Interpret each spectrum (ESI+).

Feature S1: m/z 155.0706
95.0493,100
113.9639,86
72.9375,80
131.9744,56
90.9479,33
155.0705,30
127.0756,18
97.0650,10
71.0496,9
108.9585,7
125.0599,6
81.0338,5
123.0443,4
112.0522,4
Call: Composition C8H11O3+; not identified further. Some main peaks are unassigned, so the spectrum may be mixed. tR 8.3 min.

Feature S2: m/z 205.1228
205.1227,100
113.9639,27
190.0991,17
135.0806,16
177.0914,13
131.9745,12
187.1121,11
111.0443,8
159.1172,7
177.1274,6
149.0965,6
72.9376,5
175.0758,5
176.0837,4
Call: Composition C13H17O2+; not identified further. Confidence 0.94. tR 7.5 min.
Candidates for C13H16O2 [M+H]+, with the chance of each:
- 2,5,7,8-tetramethyl-2H-chromen-6-ol, Cc1c(C)c2c(c(C)c1O)C=CC(C)O2 (0.25)
- 2,2,5,8-tetramethylchromen-6-ol, Cc1cc(O)c(C)c2c1OC(C)(C)C=C2 (0.06)
- other (0.69)
Fragment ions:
- 111.0443: C6H7O2+
- 135.0806: C9H11O+
- 149.0965: C10H13O+
- 159.1172: C12H15+
- 175.0758: C11H11O2+
- 176.0837: C11H12O2+•
- 177.0914: C11H13O2+
- 177.1274: C12H17O+
- 187.1121: C13H15O+
- 190.0991: C12H14O2+•
- 205.1227: C13H17O2+ precursor

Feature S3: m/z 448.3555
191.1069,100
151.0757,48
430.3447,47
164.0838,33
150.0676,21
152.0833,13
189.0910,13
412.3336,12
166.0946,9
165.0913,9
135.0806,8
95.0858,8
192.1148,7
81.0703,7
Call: Ranked ion formulas (unconfirmed): C24H51NO4P+, score 0.56; C26H46N3O3+, score 0.14. If right, neutral C24H50NO4P, [M+H]+. If C24H51NO4P+: main product ions: 430.3447 C24H49NO3P+, 135.0806 C9H11O+, 95.0858 C7H11+, 81.0703 C6H9+. Precursor loses H2O to 430.3447, 2 H2O to 412.3336. tR 8.2 min.

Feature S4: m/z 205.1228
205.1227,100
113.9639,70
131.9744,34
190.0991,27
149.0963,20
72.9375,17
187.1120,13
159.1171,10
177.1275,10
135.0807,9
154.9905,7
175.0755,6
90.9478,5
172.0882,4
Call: Best ion formula, uncertain: C13H17O2+. This spectrum alone may not be enough to confirm it. tR 8.2 min.

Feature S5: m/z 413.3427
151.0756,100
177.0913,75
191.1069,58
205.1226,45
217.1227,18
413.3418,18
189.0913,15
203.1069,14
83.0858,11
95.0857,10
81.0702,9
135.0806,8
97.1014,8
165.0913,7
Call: Tentatively CC(C)=CCCC(C)CCCC(C)=CCCC1(C)CCc2cc(O)c(C)c(C)c2O1 or a related isomer (C28H44O2, [M+H]+). Class: Prenol lipids. Confidence 0.52. tR 7.5 min.
Candidates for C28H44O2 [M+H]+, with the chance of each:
- CC(C)=CCCC(C)CCCC(C)=CCCC1(C)CCc2cc(O)c(C)c(C)c2O1 (0.21)
- CC(=CCCC1(C)CCc2c(C)c(O)cc(C)c2O1)CCC=C(C)CCCC(C)C (0.20)
- C=CC(C(C)CCC=C(C)CCCC(C)C)C1(C)CCc2c(C)c(O)cc(C)c2O1 (0.03)
- other (0.56)
Fragment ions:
- 81.0702: C6H9+
- 83.0858: C6H11+
- 95.0857: C7H11+
- 97.1014: C7H13+
- 135.0806: C9H11O+
- 151.0756: C9H11O2+
- 165.0913: C10H13O2+
- 177.0913: C11H13O2+
- 189.0913: C12H13O2+
- 191.1069: C12H15O2+
- 203.1069: C13H15O2+
- 205.1226: C13H17O2+
- 217.1227: C14H17O2+
- 413.3418: C28H45O2+ precursor

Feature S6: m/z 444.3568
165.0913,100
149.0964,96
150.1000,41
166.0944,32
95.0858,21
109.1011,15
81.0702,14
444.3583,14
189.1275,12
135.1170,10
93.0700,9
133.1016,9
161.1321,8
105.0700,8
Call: Best ion formula, uncertain: C29H47O3+. Class: Prenol lipids. The selected precursor is its M+1 isotope peak. Confidence 0.86. tR 7.8 min.

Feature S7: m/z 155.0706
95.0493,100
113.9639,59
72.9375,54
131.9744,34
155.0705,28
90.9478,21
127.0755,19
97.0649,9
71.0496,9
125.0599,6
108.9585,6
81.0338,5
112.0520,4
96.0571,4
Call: Composition C8H11O3+; not identified further. Some main peaks are unassigned, so the spectrum may be mixed. tR 8.0 min.

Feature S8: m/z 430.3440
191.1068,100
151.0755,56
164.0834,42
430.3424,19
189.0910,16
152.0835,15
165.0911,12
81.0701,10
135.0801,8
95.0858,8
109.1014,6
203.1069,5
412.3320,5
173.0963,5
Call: Small ions: 151.0755 C9H11O2+, 135.0801 C9H11O+, 109.1014 C8H13+, 95.0858 C7H11+, 81.0701 C6H9+. tR 7.6 min.

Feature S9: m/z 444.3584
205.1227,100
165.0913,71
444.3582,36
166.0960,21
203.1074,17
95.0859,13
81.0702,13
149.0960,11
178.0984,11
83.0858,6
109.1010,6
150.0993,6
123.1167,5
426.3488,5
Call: Ranked ion formulas (unconfirmed): C27H46N3O2+, score 0.23. Small ions: 165.0913 C10H13O2+, 149.0960 C10H13O+, 123.1167 C9H15+, 109.1010 C8H13+, 95.0859 C7H11+, 83.0858 C6H11+, 81.0702 C6H9+. tR 8.3 min.

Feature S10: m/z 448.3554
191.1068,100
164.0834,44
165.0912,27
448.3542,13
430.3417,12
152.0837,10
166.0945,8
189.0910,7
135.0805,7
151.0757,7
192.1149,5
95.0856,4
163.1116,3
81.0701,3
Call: Ranked ion formulas (unconfirmed): C24H51NO4P+, score 0.51; C26H46N3O3+, score 0.11. If right, neutral C24H50NO4P, [M+H]+. If C24H51NO4P+: fragment formulas: 135.0805 C9H11O+, 95.0856 C7H11+. tR 7.9 min.

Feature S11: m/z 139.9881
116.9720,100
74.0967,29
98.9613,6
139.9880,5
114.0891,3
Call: Likely inorganic or metal-containing ion. Confidence 0.80. tR 8.6 min.

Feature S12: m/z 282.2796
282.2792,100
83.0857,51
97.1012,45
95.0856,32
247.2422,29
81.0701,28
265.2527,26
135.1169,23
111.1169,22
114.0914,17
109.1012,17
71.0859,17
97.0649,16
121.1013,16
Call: Tentatively the lipid FA 18:1 amide (C18H35NO, [M+H]+). Confidence 0.52. tR 8.6 min.
Fragment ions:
- 71.0859: C5H11+
- 81.0701: C6H9+
- 83.0857: C6H11+
- 95.0856: C7H11+
- 97.0649: C6H9O+
- 97.1012: C7H13+
- 109.1012: C8H13+
- 111.1169: C8H15+
- 114.0914: C6H12NO+
- 135.1169: C10H15+
- 247.2422: C18H31+
- 265.2527: C18H33O+
- 282.2792: C18H36NO+ precursor

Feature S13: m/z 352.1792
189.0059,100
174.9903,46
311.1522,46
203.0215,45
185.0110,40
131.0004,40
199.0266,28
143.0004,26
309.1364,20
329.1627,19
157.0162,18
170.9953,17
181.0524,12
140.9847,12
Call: Likely metal adduct ion. Confidence 0.76. tR 8.4 min.

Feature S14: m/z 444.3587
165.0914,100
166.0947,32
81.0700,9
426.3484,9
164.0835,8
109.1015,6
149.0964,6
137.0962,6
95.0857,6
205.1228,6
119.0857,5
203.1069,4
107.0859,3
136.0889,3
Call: Small ions: 165.0914 C10H13O2+, 149.0964 C10H13O+, 137.0962 C9H13O+, 119.0857 C9H11+, 109.1015 C8H13+, 95.0857 C7H11+, 81.0700 C6H9+. tR 7.4 min.

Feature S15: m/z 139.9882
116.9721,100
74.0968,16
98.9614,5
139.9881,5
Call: Likely inorganic or metal-containing ion. A better scan would help confirm this. Confidence 0.78. tR 7.9 min.

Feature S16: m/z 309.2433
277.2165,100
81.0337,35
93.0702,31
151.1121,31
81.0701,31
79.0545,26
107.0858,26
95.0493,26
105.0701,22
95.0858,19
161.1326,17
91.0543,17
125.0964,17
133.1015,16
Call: Likely the lipid FA 18:3;O methyl ester (C19H32O3, [M+H]+). Confidence 0.75. tR 8.2 min.
Fragment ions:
- 79.0545: C6H7+
- 81.0337: C5H5O+
- 81.0701: C6H9+
- 91.0543: C7H7+
- 93.0702: C7H9+
- 95.0493: C6H7O+
- 95.0858: C7H11+
- 105.0701: C8H9+
- 107.0858: C8H11+
- 125.0964: C8H13O+
- 133.1015: C10H13+
- 151.1121: C10H15O+
- 161.1326: C12H17+
- 277.2165: C18H29O2+

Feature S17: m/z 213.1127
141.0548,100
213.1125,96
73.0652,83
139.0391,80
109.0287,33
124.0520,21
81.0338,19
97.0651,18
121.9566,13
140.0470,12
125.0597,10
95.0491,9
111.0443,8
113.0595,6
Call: Ion C11H17O4+, likely [M+H]+ of C11H16O4; structure open. Confidence 0.83. tR 7.7 min.
Fragment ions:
- 73.0652: C4H9O+
- 81.0338: C5H5O+
- 95.0491: C6H7O+
- 97.0651: C6H9O+
- 109.0287: C6H5O2+
- 111.0443: C6H7O2+
- 113.0595: C6H9O2+
- 124.0520: C7H8O2+•
- 125.0597: C7H9O2+
- 139.0391: C7H7O3+
- 140.0470: C7H8O3+•
- 141.0548: C7H9O3+
- 213.1125: C11H17O4+ precursor

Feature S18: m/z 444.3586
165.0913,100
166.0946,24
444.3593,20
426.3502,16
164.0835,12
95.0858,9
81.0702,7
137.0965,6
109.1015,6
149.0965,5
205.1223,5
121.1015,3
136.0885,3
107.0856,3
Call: Small ions: 165.0913 C10H13O2+, 149.0965 C10H13O+, 137.0965 C9H13O+, 109.1015 C8H13+, 95.0858 C7H11+, 81.0702 C6H9+. tR 7.7 min.

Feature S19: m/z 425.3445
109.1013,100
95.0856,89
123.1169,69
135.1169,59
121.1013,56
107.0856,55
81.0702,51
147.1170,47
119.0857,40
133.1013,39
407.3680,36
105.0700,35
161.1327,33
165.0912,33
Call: Small ions: 161.1327 C12H17+, 147.1170 C11H15+, 135.1169 C10H15+, 133.1013 C10H13+, 123.1169 C9H15+, 119.0857 C9H11+, 109.1013 C8H13+, 107.0856 C8H11+, 105.0700 C8H9+, 95.0856 C7H11+, 81.0702 C6H9+. tR 8.5 min.

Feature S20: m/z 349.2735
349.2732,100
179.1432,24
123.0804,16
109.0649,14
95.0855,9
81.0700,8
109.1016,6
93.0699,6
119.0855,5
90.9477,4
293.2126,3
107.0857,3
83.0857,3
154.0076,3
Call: Tentatively 12,15-Epoxy-13,14-dimethyleicosa-10,12,14-trienoic acid, CCCCCc1oc(C=CCCCCCCCCC(=O)O)c(C)c1C or a related isomer (C22H36O3, [M+H]+). Confidence 0.52. tR 8.8 min.
Candidates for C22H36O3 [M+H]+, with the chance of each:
- 12,15-Epoxy-13,14-dimethyleicosa-10,12,14-trienoic acid, CCCCCc1oc(C=CCCCCCCCCC(=O)O)c(C)c1C (0.32)
- other (0.68)
Fragment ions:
- 81.0700: C6H9+
- 83.0857: C6H11+
- 93.0699: C7H9+
- 95.0855: C7H11+
- 107.0857: C8H11+
- 109.0649: C7H9O+
- 109.1016: C8H13+
- 119.0855: C9H11+
- 123.0804: C8H11O+
- 179.1432: C12H19O+
- 349.2732: C22H37O3+ precursor

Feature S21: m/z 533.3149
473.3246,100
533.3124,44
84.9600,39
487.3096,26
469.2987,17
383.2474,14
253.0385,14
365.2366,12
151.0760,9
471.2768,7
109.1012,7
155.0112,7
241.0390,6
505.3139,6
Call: Precursor loses CH2O2 to 487.3096, CH2O2 + H2O to 469.2987. Small ions: 151.0760 C9H11O2+, 109.1012 C8H13+. tR 7.6 min.

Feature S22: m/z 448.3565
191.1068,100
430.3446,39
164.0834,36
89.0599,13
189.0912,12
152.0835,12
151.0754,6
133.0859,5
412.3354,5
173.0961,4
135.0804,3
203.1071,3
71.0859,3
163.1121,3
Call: Ranked ion formulas (unconfirmed): C24H51NO4P+, score 0.27. Precursor loses H2O to 430.3446. Small ions: 89.0599 C4H9O2+. tR 7.6 min.

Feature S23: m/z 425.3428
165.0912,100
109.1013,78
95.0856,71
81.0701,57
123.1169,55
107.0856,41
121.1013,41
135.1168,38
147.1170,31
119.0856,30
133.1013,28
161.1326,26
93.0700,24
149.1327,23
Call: Tentatively alpha-Tocotrienol, CC(C)=CCCC(C)=CCCC(C)=CCCC1(C)CCc2c(C)c(O)c(C)c(C)c2O1 or a related isomer (C29H44O2, [M+H]+). Class: Prenol lipids. Confidence 0.51. tR 8.5 min.
Candidates, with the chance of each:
- alpha-Tocotrienol, CC(C)=CCCC(C)=CCCC(C)=CCCC1(C)CCc2c(C)c(O)c(C)c(C)c2O1 as [M+H]+ (0.31)
- C=C(CCC=C(C)CCC=C(C)CCC=C(C)C)CCc1c(C)c(O)c(C)c(C)c1O as [M+H]+ (0.07)
- CC(C)=CCCC(C)=CCCC(C)=CCCC(C)(O)CCc1c(C)c(O)c(C)c(C)c1O as [M+H-H2O]+ (0.05)
- C=CC(=C(C)CCC=C(C)CCCC(C)C)C1(C)CCc2c(C)c(O)c(C)c(C)c2O1 as [M+H]+ (0.04)
- CC(C)=CCCC(C)=CCCC(C)=CCCC(C)(O)CCc1c(C)c(C)c(O)c(O)c1C as [M+H-H2O]+ (0.04)
- other (0.49)
Fragment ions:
- 81.0701: C6H9+
- 93.0700: C7H9+
- 95.0856: C7H11+
- 107.0856: C8H11+
- 109.1013: C8H13+
- 119.0856: C9H11+
- 123.1169: C9H15+
- 133.1013: C10H13+
- 135.1168: C10H15+
- 147.1170: C11H15+
- 149.1327: C11H17+
- 161.1326: C12H17+
- 165.0912: C10H13O2+

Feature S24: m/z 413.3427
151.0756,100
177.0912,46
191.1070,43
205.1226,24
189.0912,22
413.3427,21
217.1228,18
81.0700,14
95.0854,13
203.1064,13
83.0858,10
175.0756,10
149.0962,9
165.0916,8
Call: Best ion formula, uncertain: C28H45O2+. Class: Prenol lipids. Confidence 0.83. tR 7.8 min.
Fragment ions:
- 81.0700: C6H9+
- 83.0858: C6H11+
- 95.0854: C7H11+
- 149.0962: C10H13O+
- 151.0756: C9H11O2+
- 165.0916: C10H13O2+
- 175.0756: C11H11O2+
- 177.0912: C11H13O2+
- 189.0912: C12H13O2+
- 191.1070: C12H15O2+
- 203.1064: C13H15O2+
- 205.1226: C13H17O2+
- 217.1228: C14H17O2+
- 413.3427: C28H45O2+ precursor

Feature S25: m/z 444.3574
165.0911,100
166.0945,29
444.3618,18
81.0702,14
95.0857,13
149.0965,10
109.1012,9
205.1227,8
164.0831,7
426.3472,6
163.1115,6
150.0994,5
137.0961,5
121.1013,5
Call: Best ion formula, uncertain: C29H47O3+. Class: Prenol lipids. The selected precursor is its M+1 isotope peak. Confidence 0.89. tR 8.8 min.

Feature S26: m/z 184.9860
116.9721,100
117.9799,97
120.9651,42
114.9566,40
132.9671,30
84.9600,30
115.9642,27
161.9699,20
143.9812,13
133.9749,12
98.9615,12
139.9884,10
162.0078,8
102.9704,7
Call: Likely inorganic or metal-containing ion. Confidence 0.80. tR 7.9 min.

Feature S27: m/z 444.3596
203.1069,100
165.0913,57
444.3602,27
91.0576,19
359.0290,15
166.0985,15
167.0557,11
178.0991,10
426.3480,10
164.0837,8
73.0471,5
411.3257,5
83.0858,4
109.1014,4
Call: Ranked ion formulas (unconfirmed): C27H46N3O2+, score 0.85. If right, neutral C27H45N3O2, [M+H]+. If C27H46N3O2+: fragment formulas: 426.3480 C27H44N3O+, 203.1069 C13H15O2+, 166.0985 C8H12N3O+, 165.0913 C10H13O2+, 109.1014 C8H13+, 83.0858 C6H11+. tR 8.1 min.

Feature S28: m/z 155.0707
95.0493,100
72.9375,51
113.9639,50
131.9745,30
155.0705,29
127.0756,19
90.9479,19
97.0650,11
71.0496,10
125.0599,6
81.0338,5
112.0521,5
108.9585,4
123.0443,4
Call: Composition C8H11O3+; not identified further. tR 7.5 min.

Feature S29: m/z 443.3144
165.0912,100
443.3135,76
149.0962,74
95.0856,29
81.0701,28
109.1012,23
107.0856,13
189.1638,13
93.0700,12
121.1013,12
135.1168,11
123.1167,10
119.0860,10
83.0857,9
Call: Best ion formula, uncertain: C26H44NaO4+. Confidence 0.71. tR 8.5 min.
Candidates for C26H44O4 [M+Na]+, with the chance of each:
- Obeticholic acid, CCC1C(O)C2C3CCC(C(C)CCC(=O)O)C3(C)CCC2C2(C)CCC(O)CC12 (0.11)
- CC(CCC(=O)O)C1CCC2C3CCC4CC(OCCO)CCC4(C)C3CCC12C (0.04)
- other (0.85)
Fragment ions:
- 81.0701: C6H9+
- 83.0857: C6H11+
- 93.0700: C7H9+
- 95.0856: C7H11+
- 107.0856: C8H11+
- 109.1012: C8H13+
- 119.0860: C9H11+
- 123.1167: C9H15+
- 135.1168: C10H15+
- 149.0962: C10H13O+
- 165.0912: C10H13O2+
- 189.1638: C14H21+
- 443.3135: C26H44NaO4+ precursor

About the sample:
Organisms in the study include: Homo sapiens, Solanum lycopersicum
Mass spectrometer: Q Exactive
Method: C18-RTshift chromatography, positive mode, Q Exactive
Extract: 70/30 methanol/water, SPE
Group: mixture percent fecal 1_fecal 2_tomato_serum: 0_50_0_50
Material: mixture of extracts
Study: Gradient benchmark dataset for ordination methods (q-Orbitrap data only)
